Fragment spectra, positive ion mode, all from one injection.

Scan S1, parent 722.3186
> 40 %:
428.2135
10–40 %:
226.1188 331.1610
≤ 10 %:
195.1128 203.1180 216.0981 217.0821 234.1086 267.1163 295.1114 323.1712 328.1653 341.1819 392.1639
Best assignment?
Tentative composition C32H48N7O10S+. Estimated probability 0.67. Elutes at 2.6 min.
Structure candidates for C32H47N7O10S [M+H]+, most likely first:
  CS(=O)CCC(N)C(=O)NC(Cc1ccccc1)C(=O)N1CCCC1C(=O)N1CCCC1C(=O)NC(CCC(N)=O)C(=O)NC(CO)C(=O)O (in silico) (10%)
  none of these (90%)
Peaks:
  203.1180 C12H15N2O+
  216.0981 C8H14N3O4+
  217.0821 C8H13N2O5+
  226.1188 C10H16N3O3+

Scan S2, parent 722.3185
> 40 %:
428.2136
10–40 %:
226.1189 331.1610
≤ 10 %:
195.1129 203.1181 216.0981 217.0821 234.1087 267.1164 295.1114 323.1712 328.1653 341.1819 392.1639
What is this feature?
Tentative composition C32H48N7O10S+. Estimated probability 0.67. Elutes at 2.7 min.
Structure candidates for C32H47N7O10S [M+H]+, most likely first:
  CS(=O)CCC(N)C(=O)NC(Cc1ccccc1)C(=O)N1CCCC1C(=O)N1CCCC1C(=O)NC(CCC(N)=O)C(=O)NC(CO)C(=O)O (in silico) (10%)
  none of these (90%)
Peaks:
  203.1181 C12H15N2O+
  216.0981 C8H14N3O4+
  217.0821 C8H13N2O5+
  226.1189 C10H16N3O3+

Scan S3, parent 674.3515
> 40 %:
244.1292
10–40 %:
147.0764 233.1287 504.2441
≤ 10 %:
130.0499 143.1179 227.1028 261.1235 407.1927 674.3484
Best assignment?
Tentatively CC(N)C(=O)NC(C(=O)N1CCCC1C(=O)NC(Cc1ccc(O)cc1)C(=O)N1CCCC1C(=O)NC(CCC(N)=O)C(=O)O)C(C)C or a related isomer (C32H47N7O9, [M+H]+). Estimated probability 0.52. Elutes at 3.2 min.
Structure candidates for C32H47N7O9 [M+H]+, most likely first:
  CC(N)C(=O)NC(C(=O)N1CCCC1C(=O)NC(Cc1ccc(O)cc1)C(=O)N1CCCC1C(=O)NC(CCC(N)=O)C(=O)O)C(C)C (52%)
  none of these (48%)
Peaks:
  147.0764 C5H11N2O3+
  227.1028 C10H15N2O4+
  233.1287 C13H17N2O2+
  244.1292 C10H18N3O4+
  261.1235 C14H17N2O3+
  504.2441 C24H34N5O7+
  674.3484 C32H48N7O9+ (precursor)

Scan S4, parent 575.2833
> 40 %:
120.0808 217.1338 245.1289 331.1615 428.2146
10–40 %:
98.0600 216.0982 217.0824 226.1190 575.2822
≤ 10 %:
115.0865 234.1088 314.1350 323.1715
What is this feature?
[M+H]+ of C27H38N6O8; probably NC(=O)CCC(NC(=O)C1CCCN1C(=O)C1CCCN1C(=O)C(N)Cc1ccccc1)C(=O)NC(CO)C(=O)O or a near isomer. Estimated probability 0.78. Elutes at 2.9 min.
Structure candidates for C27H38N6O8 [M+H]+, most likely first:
  NC(=O)CCC(NC(=O)C1CCCN1C(=O)C1CCCN1C(=O)C(N)Cc1ccccc1)C(=O)NC(CO)C(=O)O (78%)
  none of these (22%)
Peaks:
  98.0600 C5H8NO+
  115.0865 C5H11N2O+
  120.0808 C8H10N+
  216.0982 C8H14N3O4+
  217.1338 C13H17N2O+
  226.1190 C10H16N3O3+
  234.1088 C8H16N3O5+
  245.1289 C14H17N2O2+
  314.1350 C13H20N3O6+
  331.1615 C13H23N4O6+
  428.2146 C18H30N5O7+
  575.2822 C27H39N6O8+ (precursor)

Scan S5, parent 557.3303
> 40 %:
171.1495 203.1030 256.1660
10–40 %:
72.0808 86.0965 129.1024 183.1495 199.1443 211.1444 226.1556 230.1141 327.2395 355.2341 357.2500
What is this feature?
Likely formula C25H44N6O8 ([M+H]+, ion C25H45N6O8+). Likely class: Polypeptides. Estimated probability 0.86. Elutes at 2.9 min.
Peaks:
  72.0808 C4H10N+
  86.0965 C5H12N+
  129.1024 C6H13N2O+
  171.1495 C9H19N2O+
  183.1495 C10H19N2O+
  199.1443 C10H19N2O2+
  203.1030 C8H15N2O4+
  211.1444 C11H19N2O2+
  226.1556 C11H20N3O2+
  230.1141 C9H16N3O4+
  256.1660 C12H22N3O3+
  327.2395 C16H31N4O3+
  357.2500 C17H33N4O4+

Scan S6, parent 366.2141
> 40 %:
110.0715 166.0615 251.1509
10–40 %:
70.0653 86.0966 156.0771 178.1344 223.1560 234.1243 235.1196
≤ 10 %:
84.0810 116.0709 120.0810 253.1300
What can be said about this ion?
Tentatively CC(C)CC(N)C(=O)NC(Cc1cnc[nH]1)C(=O)N1CCCC1C(=O)O or a related isomer (C17H27N5O4, [M+H]+). Estimated probability 0.52. Elutes at 2.5 min.
Structure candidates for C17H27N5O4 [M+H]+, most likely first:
  CC(C)CC(N)C(=O)NC(Cc1cnc[nH]1)C(=O)N1CCCC1C(=O)O (22%)
  CCC(C)C(N)C(=O)NC(Cc1cnc[nH]1)C(=O)N1CCCC1C(=O)O (17%)
  none of these (61%)
Peaks:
  70.0653 C4H8N+
  84.0810 C5H10N+
  86.0966 C5H12N+
  110.0715 C5H8N3+
  116.0709 C5H10NO2+
  120.0810 C8H10N+
  156.0771 C6H10N3O2+
  166.0615 C7H8N3O2+
  178.1344 C10H16N3+
  223.1560 C11H19N4O+
  234.1243 C12H16N3O2+
  235.1196 C11H15N4O2+
  251.1509 C12H19N4O2+
  253.1300 C11H17N4O3+

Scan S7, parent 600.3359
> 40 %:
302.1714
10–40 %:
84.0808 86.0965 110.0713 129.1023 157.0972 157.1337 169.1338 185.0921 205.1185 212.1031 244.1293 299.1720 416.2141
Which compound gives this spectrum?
Likely formula C26H45N7O9 ([M+H]+, ion C26H46N7O9+). This scan alone may not settle the call. Estimated probability 0.73. Elutes at 3.0 min.
Peaks:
  84.0808 C5H10N+
  86.0965 C5H12N+
  110.0713 C5H8N3+
  129.1023 C6H13N2O+
  157.0972 C7H13N2O2+
  157.1337 C8H17N2O+
  169.1338 C9H17N2O+
  185.0921 C8H13N2O3+
  205.1185 C8H17N2O4+
  212.1031 C9H14N3O3+
  244.1293 C10H18N3O4+
  299.1720 C13H23N4O4+
  416.2141 C17H30N5O7+

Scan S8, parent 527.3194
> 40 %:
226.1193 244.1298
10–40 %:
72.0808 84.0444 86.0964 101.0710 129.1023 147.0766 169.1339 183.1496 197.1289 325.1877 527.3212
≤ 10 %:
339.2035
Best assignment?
Likely formula C24H42N6O7 ([M+H]+, ion C24H43N6O7+). Estimated probability 0.87. Elutes at 3.1 min.
Peaks:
  72.0808 C4H10N+
  84.0444 C4H6NO+
  86.0964 C5H12N+
  101.0710 C4H9N2O+
  129.1023 C6H13N2O+
  147.0766 C5H11N2O3+
  169.1339 C9H17N2O+
  183.1496 C10H19N2O+
  197.1289 C10H17N2O2+
  226.1193 C10H16N3O3+
  244.1298 C10H18N3O4+
  325.1877 C15H25N4O4+
  339.2035 C16H27N4O4+
  527.3212 C24H43N6O7+ (precursor)

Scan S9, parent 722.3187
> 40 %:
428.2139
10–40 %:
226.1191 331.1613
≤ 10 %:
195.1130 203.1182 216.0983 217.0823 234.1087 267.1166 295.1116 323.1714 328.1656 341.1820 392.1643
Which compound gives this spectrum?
Tentative composition C32H48N7O10S+. Estimated probability 0.67. Elutes at 2.9 min.
Structure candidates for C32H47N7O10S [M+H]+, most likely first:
  CS(=O)CCC(N)C(=O)NC(Cc1ccccc1)C(=O)N1CCCC1C(=O)N1CCCC1C(=O)NC(CCC(N)=O)C(=O)NC(CO)C(=O)O (in silico) (10%)
  none of these (90%)
Peaks:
  203.1182 C12H15N2O+
  216.0983 C8H14N3O4+
  217.0823 C8H13N2O5+
  226.1191 C10H16N3O3+
  428.2139 C18H30N5O7+

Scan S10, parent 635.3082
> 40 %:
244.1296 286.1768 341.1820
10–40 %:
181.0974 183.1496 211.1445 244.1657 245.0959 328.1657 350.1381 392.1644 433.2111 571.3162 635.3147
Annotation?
Tentative composition C29H43N6O10+. This scan alone may not settle the call. Estimated probability 0.64. Elutes at 2.6 min.
Structure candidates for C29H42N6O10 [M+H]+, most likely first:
  CC(C)C(NC(=O)C1CCCN1C(=O)C(CCC(=O)O)NC(=O)C(CCC(N)=O)NC(=O)C(N)Cc1ccc(O)cc1)C(=O)O (in silico) (13%)
  none of these (87%)
Peaks:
  181.0974 C9H13N2O2+
  183.1496 C10H19N2O+
  211.1445 C11H19N2O2+
  244.1296 C10H18N3O4+
  244.1657 C11H22N3O3+
  245.0959 C18H13O+
  286.1768 C13H24N3O4+
  328.1657 C18H22N3O3+
  350.1381 C21H20NO4+
  392.1644 C13H24N6O8+•
  433.2111 C26H29N2O4+

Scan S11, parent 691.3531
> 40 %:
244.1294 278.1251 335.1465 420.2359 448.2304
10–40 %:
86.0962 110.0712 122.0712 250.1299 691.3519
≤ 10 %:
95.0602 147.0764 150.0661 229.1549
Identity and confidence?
Likely formula C30H46N10O9 ([M+H]+, ion C30H47N10O9+). Estimated probability 0.90. Elutes at 2.5 min.
Peaks:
  86.0962 C5H12N+
  95.0602 C5H7N2+
  110.0712 C5H8N3+
  122.0712 C6H8N3+
  147.0764 C5H11N2O3+
  150.0661 C7H8N3O+
  229.1549 C11H21N2O3+
  244.1294 C10H18N3O4+
  250.1299 C11H16N5O2+
  278.1251 C12H16N5O3+
  691.3519 C30H47N10O9+ (precursor)

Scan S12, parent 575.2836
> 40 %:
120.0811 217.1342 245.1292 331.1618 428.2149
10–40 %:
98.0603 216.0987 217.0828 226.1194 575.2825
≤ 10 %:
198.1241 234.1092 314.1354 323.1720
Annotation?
[M+H]+ of C27H38N6O8; probably NC(=O)CCC(NC(=O)C1CCCN1C(=O)C1CCCN1C(=O)C(N)Cc1ccccc1)C(=O)NC(CO)C(=O)O or a near isomer. Estimated probability 0.79. Elutes at 2.5 min.
Structure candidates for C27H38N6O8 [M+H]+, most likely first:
  NC(=O)CCC(NC(=O)C1CCCN1C(=O)C1CCCN1C(=O)C(N)Cc1ccccc1)C(=O)NC(CO)C(=O)O (79%)
  none of these (21%)
Peaks:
  98.0603 C5H8NO+
  120.0811 C8H10N+
  198.1241 C9H16N3O2+
  216.0987 C8H14N3O4+
  217.1342 C13H17N2O+
  226.1194 C10H16N3O3+
  234.1092 C8H16N3O5+
  245.1292 C14H17N2O2+
  314.1354 C13H20N3O6+
  323.1720 C15H23N4O4+
  331.1618 C13H23N4O6+
  428.2149 C18H30N5O7+
  575.2825 C27H39N6O8+ (precursor)

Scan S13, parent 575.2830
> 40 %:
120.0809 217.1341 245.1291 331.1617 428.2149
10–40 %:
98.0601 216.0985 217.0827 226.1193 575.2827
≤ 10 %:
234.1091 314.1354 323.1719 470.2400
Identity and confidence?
[M+H]+ of C27H38N6O8; probably NC(=O)CCC(NC(=O)C1CCCN1C(=O)C1CCCN1C(=O)C(N)Cc1ccccc1)C(=O)NC(CO)C(=O)O or a near isomer. Estimated probability 0.79. Elutes at 2.6 min.
Structure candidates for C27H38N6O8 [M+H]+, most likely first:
  NC(=O)CCC(NC(=O)C1CCCN1C(=O)C1CCCN1C(=O)C(N)Cc1ccccc1)C(=O)NC(CO)C(=O)O (79%)
  none of these (21%)
Peaks:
  98.0601 C5H8NO+
  120.0809 C8H10N+
  216.0985 C8H14N3O4+
  217.1341 C13H17N2O+
  226.1193 C10H16N3O3+
  234.1091 C8H16N3O5+
  245.1291 C14H17N2O2+
  314.1354 C13H20N3O6+
  323.1719 C15H23N4O4+
  331.1617 C13H23N4O6+
  428.2149 C18H30N5O7+
  470.2400 C24H32N5O5+
  575.2827 C27H39N6O8+ (precursor)

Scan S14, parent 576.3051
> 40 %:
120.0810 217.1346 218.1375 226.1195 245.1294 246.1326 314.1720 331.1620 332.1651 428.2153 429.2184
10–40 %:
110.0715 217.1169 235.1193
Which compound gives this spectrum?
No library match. No formula scored well. Low-mass fragments fit 120.0810 C8H10N+, 110.0715 C5H8N3+. Elutes at 2.6 min.

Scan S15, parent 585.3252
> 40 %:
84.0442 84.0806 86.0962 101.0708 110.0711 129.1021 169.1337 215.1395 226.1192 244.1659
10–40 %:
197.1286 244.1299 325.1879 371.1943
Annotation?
Likely formula C26H44N6O9 ([M+H]+, ion C26H45N6O9+). This scan alone may not settle the call. Estimated probability 0.80. Elutes at 3.0 min.
Peaks:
  84.0442 C4H6NO+
  84.0806 C5H10N+
  86.0962 C5H12N+
  101.0708 C4H9N2O+
  110.0711 C5H8N3+
  129.1021 C6H13N2O+
  169.1337 C9H17N2O+
  197.1286 C10H17N2O2+
  215.1395 C10H19N2O3+
  226.1192 C10H16N3O3+
  244.1299 C10H18N3O4+
  244.1659 C11H22N3O3+
  325.1879 C15H25N4O4+

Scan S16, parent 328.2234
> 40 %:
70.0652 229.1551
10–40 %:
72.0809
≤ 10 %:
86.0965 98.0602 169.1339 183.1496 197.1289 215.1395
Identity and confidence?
Tentatively Diprotin B, CC(C)CC(NC(=O)C1CCCN1C(=O)C(N)C(C)C)C(=O)O or a related isomer (C16H29N3O4, [M+H]+). Estimated probability 0.52. Elutes at 3.2 min.
Structure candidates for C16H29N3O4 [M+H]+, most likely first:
  Diprotin B, CC(C)CC(NC(=O)C1CCCN1C(=O)C(N)C(C)C)C(=O)O (30%)
  CCC(C)C(NC(=O)C1CCCN1C(=O)C(N)C(C)C)C(=O)O (11%)
  none of these (59%)
Peaks:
  70.0652 C4H8N+
  72.0809 C4H10N+
  169.1339 C9H17N2O+
  215.1395 C10H19N2O3+
  229.1551 C11H21N2O3+

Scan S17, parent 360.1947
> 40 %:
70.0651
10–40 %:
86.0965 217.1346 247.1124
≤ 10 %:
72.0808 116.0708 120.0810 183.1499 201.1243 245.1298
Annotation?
[M+H]+ of C19H25N3O4; probably Pro-Phe-Pro, O=C(NC(Cc1ccccc1)C(=O)N1CCCC1C(=O)O)C1CCCN1 or a near isomer. Estimated probability 0.73. Elutes at 3.2 min.
Structure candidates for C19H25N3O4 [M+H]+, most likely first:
  Pro-Phe-Pro, O=C(NC(Cc1ccccc1)C(=O)N1CCCC1C(=O)O)C1CCCN1 (73%)
  Phe-Pro-Pro, NC(Cc1ccccc1)C(=O)N1CCCC1C(=O)N1CCCC1C(=O)O (5%)
  none of these (22%)
Peaks:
  70.0651 C4H8N+
  86.0965 C5H12N+
  116.0708 C5H10NO2+
  120.0810 C8H10N+
  183.1499 C10H19N2O+
  217.1346 C13H17N2O+
  247.1124 C18H15O+

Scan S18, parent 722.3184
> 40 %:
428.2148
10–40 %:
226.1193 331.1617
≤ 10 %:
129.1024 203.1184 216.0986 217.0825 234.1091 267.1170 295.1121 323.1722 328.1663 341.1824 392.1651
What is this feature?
Tentative composition C32H48N7O10S+. Estimated probability 0.67. Elutes at 3.1 min.
Structure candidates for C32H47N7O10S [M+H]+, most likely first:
  CS(=O)CCC(N)C(=O)NC(Cc1ccccc1)C(=O)N1CCCC1C(=O)N1CCCC1C(=O)NC(CCC(N)=O)C(=O)NC(CO)C(=O)O (in silico) (10%)
  none of these (90%)
Peaks:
  129.1024 C6H13N2O+
  203.1184 C12H15N2O+
  226.1193 C10H16N3O3+
  323.1722 C15H23N4O4+
  331.1617 C13H23N4O6+
  428.2148 C18H30N5O7+

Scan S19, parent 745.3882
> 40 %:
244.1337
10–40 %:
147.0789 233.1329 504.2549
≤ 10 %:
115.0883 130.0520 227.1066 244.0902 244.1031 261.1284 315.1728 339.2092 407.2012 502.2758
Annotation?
Tentative composition C35H53N8O10+. Estimated probability 0.58. Elutes at 3.1 min.
Peaks:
  147.0789 C8H9N3+•
  227.1066 C15H15O2+
  233.1329 C18H17+
  244.1031 C7H18NO8+
  244.1337 C15H18NO2+
  261.1284 C19H17O+

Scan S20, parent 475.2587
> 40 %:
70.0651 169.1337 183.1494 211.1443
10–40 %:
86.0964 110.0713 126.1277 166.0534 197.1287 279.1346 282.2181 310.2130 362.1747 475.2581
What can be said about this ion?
Likely formula C21H38N4O6S ([M+H]+, ion C21H39N4O6S+). Estimated probability 0.81. Elutes at 3.0 min.
Structure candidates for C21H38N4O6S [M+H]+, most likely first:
  CC(C)CC(NC(=O)C1CCCN1)C(=O)NC(C(=O)NC(CCS(C)=O)C(=O)O)C(C)C (in silico) (11%)
  CCC(C)C(N)C(=O)N1CCCC1C(=O)NC(CCS(C)=O)C(=O)NC(C(=O)O)C(C)C (in silico) (4%)
  none of these (85%)
Peaks:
  70.0651 C4H8N+
  86.0964 C5H12N+
  110.0713 C5H8N3+
  126.1277 C8H16N+
  166.0534 C5H12NO3S+
  169.1337 C9H17N2O+
  183.1494 C10H19N2O+
  197.1287 C10H17N2O2+
  211.1443 C11H19N2O2+
  279.1346 C14H19N2O4+
  282.2181 C15H28N3O2+
  310.2130 C16H28N3O3+
  362.1747 C15H28N3O5S+
  475.2581 C21H39N4O6S+ (precursor)

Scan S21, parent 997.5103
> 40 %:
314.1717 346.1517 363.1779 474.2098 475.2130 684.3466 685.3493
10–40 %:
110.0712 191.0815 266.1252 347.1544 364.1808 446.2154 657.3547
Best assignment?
Tentative composition C46H69N12O13+. This scan alone may not settle the call. Estimated probability 0.72. Elutes at 3.1 min.
Peaks:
  110.0712 C5H8N3+
  191.0815 C10H11N2O2+
  266.1252 C11H16N5O3+
  364.1808 C25H22N3+

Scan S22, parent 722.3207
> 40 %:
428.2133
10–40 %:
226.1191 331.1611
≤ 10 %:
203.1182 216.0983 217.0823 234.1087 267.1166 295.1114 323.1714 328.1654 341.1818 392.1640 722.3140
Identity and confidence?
Tentative composition C32H48N7O10S+. Estimated probability 0.67. Elutes at 3.2 min.
Structure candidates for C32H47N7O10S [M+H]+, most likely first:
  CS(=O)CCC(N)C(=O)NC(Cc1ccccc1)C(=O)N1CCCC1C(=O)N1CCCC1C(=O)NC(CCC(N)=O)C(=O)NC(CO)C(=O)O (in silico) (10%)
  none of these (90%)
Peaks:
  216.0983 C8H14N3O4+
  217.0823 C8H13N2O5+
  226.1191 C10H16N3O3+
  722.3140 C32H48N7O10S+ (precursor)

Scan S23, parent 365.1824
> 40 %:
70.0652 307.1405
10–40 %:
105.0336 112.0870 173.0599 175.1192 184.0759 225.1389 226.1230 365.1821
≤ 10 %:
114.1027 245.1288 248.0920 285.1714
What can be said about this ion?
Tentative composition C17H25N4O5+. Estimated probability 0.72. Elutes at 2.9 min.
Peaks:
  70.0652 C4H8N+
  105.0336 C7H5O+
  112.0870 C5H10N3+
  114.1027 C5H12N3+
  173.0599 C11H9O2+
  175.1192 C6H15N4O2+
  184.0759 C12H10NO+
  225.1389 C15H17N2+
  226.1230 C15H16NO+
  245.1288 C14H17N2O2+
  248.0920 C13H14NO4+
  285.1714 C16H21N4O+
  307.1405 C14H19N4O4+
  365.1821 C17H25N4O5+ (precursor)

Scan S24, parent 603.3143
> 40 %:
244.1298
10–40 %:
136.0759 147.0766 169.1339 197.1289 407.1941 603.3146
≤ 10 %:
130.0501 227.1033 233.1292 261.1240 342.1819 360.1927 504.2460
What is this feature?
[M+H]+ of C29H42N6O8; probably CC(C)C(N)C(=O)N1CCCC1C(=O)NC(Cc1ccc(O)cc1)C(=O)N1CCCC1C(=O)NC(CCC(N)=O)C(=O)O or a near isomer. Likely class: Polypeptides. Estimated probability 0.78. Elutes at 2.6 min.
Structure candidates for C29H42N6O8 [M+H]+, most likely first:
  CC(C)C(N)C(=O)N1CCCC1C(=O)NC(Cc1ccc(O)cc1)C(=O)N1CCCC1C(=O)NC(CCC(N)=O)C(=O)O (78%)
  none of these (22%)
Peaks:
  130.0501 C5H8NO3+
  136.0759 C8H10NO+
  147.0766 C5H11N2O3+
  169.1339 C9H17N2O+
  197.1289 C10H17N2O2+
  233.1292 C13H17N2O2+
  244.1298 C10H18N3O4+
  261.1240 C14H17N2O3+
  360.1927 C19H26N3O4+
  504.2460 C24H34N5O7+
  603.3146 C29H43N6O8+ (precursor)

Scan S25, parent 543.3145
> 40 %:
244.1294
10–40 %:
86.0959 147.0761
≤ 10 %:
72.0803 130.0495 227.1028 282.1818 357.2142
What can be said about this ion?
Tentatively CCC(C)C(NC(=O)C(CO)NC(=O)C(N)C(C)C)C(=O)N1CCCC1C(=O)NC(CCC(N)=O)C(=O)O or a related isomer (C24H42N6O8, [M+H]+). Estimated probability 0.51. Elutes at 3.1 min.
Peaks:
  86.0959 C5H12N+
  130.0495 C5H8NO3+
  147.0761 C5H11N2O3+
  227.1028 C10H15N2O4+
  244.1294 C10H18N3O4+

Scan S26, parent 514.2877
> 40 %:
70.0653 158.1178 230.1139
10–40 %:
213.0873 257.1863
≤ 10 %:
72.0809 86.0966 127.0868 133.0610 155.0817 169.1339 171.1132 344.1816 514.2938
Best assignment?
Likely formula C23H39N5O8 ([M+H]+, ion C23H40N5O8+). This scan alone may not settle the call. Estimated probability 0.83. Elutes at 3.0 min.
Structure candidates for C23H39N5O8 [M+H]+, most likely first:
  CC(C)CC(NC(=O)C(CCC(=O)O)NC(=O)CNC(=O)C1CCCN1C(=O)C(N)C(C)C)C(=O)O (in silico) (7%)
  CCC(C)C(NC(=O)C(CCC(=O)O)NC(=O)CNC(=O)C1CCCN1C(=O)C(N)C(C)C)C(=O)O (in silico) (3%)
  none of these (90%)
Peaks:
  70.0653 C4H8N+
  72.0809 C4H10N+
  86.0966 C5H12N+
  127.0868 C6H11N2O+
  133.0610 C4H9N2O3+
  155.0817 C7H11N2O2+
  158.1178 C8H16NO2+
  169.1339 C9H17N2O+
  213.0873 C9H13N2O4+
  230.1139 C9H16N3O4+
  257.1863 C13H25N2O3+

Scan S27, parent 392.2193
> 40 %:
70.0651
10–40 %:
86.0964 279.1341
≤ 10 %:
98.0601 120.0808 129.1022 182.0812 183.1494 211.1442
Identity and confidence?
Tentatively Ile-Pro-Tyr, CCC(C)C(N)C(=O)N1CCCC1C(=O)NC(Cc1ccc(O)cc1)C(=O)O or a related isomer (C20H29N3O5, [M+H]+). Estimated probability 0.53. Elutes at 3.0 min.
Structure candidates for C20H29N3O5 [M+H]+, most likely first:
  Ile-Pro-Tyr, CCC(C)C(N)C(=O)N1CCCC1C(=O)NC(Cc1ccc(O)cc1)C(=O)O (29%)
  Leu-Pro-Tyr, CC(C)CC(N)C(=O)N1CCCC1C(=O)NC(Cc1ccc(O)cc1)C(=O)O (15%)
  none of these (56%)
Peaks:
  70.0651 C4H8N+
  86.0964 C5H12N+
  183.1494 C10H19N2O+
  279.1341 C14H19N2O4+

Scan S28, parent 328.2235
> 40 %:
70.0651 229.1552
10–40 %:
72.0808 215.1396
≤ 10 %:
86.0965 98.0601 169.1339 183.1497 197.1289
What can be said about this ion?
Tentatively Diprotin B, CC(C)CC(NC(=O)C1CCCN1C(=O)C(N)C(C)C)C(=O)O or a related isomer (C16H29N3O4, [M+H]+). Estimated probability 0.52. Elutes at 3.1 min.
Structure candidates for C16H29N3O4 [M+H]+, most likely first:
  Diprotin B, CC(C)CC(NC(=O)C1CCCN1C(=O)C(N)C(C)C)C(=O)O (30%)
  CCC(C)C(NC(=O)C1CCCN1C(=O)C(N)C(C)C)C(=O)O (11%)
  none of these (59%)
Peaks:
  70.0651 C4H8N+
  72.0808 C4H10N+
  169.1339 C9H17N2O+
  215.1396 C10H19N2O3+
  229.1552 C11H21N2O3+

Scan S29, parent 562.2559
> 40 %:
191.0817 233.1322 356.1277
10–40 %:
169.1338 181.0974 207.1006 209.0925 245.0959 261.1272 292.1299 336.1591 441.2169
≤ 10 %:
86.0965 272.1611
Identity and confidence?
Likely formula C23H39N5O9S ([M+H]+, ion C23H40N5O9S+). Likely class: Polypeptides. Estimated probability 0.82. Elutes at 2.6 min.
Peaks:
  86.0965 C5H12N+
  169.1338 C9H17N2O+
  181.0974 C9H13N2O2+
  191.0817 C10H11N2O2+
  207.1006 C10H13N3O2+•
  209.0925 C10H13N2O3+
  272.1611 C12H22N3O4+
  292.1299 C14H18N3O4+
  356.1277 C15H22N3O5S+

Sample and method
Sample origin: Escherichia coli
Instrument: Orbitrap ID-X
Sample: medium: LB; method: Orbitrap ID-X LC-MS/MS; extract: XAD resin
Title: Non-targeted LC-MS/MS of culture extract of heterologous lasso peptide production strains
